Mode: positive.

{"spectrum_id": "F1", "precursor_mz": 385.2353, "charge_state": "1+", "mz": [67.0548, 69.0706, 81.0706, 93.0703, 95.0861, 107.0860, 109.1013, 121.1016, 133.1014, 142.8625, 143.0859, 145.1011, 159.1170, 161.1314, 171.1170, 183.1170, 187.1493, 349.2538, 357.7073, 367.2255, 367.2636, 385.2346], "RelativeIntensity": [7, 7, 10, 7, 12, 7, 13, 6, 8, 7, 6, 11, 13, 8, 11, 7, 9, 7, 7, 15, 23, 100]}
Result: Tentative composition C22H34NaO4+. RT = 4.7 min.
Peak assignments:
  67.0548 C5H7+
  69.0706 C5H9+
  81.0706 C6H9+
  93.0703 C7H9+
  95.0861 C7H11+
  107.0860 C8H11+
  109.1013 C8H13+
  121.1016 C9H13+
  133.1014 C10H13+
  143.0859 C11H11+
  145.1011 C11H13+
  159.1170 C12H15+
  171.1170 C13H15+
  183.1170 C14H15+
  187.1493 C14H19+
  367.2255 C22H32NaO3+ (loss of H2O)
  385.2346 precursor

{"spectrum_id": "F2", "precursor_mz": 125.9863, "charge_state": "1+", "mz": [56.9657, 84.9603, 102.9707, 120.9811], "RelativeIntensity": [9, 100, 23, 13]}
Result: Reads as calcium adduct ion (CaC3H4NO2+). RT = 4.7 min

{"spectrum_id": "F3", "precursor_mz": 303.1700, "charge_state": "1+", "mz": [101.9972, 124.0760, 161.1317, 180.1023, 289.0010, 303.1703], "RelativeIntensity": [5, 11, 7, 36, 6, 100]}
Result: C17H23N2O3+; most likely C17H22N2O3 as [M+H]+. No structure assigned. RT = 4.7 min.
Peak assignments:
  124.0760 C7H10NO+
  180.1023 C10H14NO2+
  303.1703 precursor
Chance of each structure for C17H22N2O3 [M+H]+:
  CCCn1c(C)cc(=O)c(O)c1CNc1ccc(OC)cc1: 0.23
  CC(=O)c1ccc(N(C)C)cc1OCc1ncoc1C(C)C: 0.07
  C=CCN(CC=C)C(=O)N(C)CC1COc2ccccc2O1: 0.03
  not listed: 0.67

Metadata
Sample origin: Rattus norvegicus
Mass spectrometer: Q Exactive
Sample metadata: method: C18 reverse phase, positive mode, Q Exactive; extract: methanol-water methanol-water (1:1); material: feces; sleep: sleep deprivation; time: time point 4; latitude and longitude as deposited: 42.06 N, 87.67 W; strain: Sprague Dawley; treatment: prebiotic diet (GOS and polydextrose)
Title: ONR Primary - Stool and Plasma
Keywords: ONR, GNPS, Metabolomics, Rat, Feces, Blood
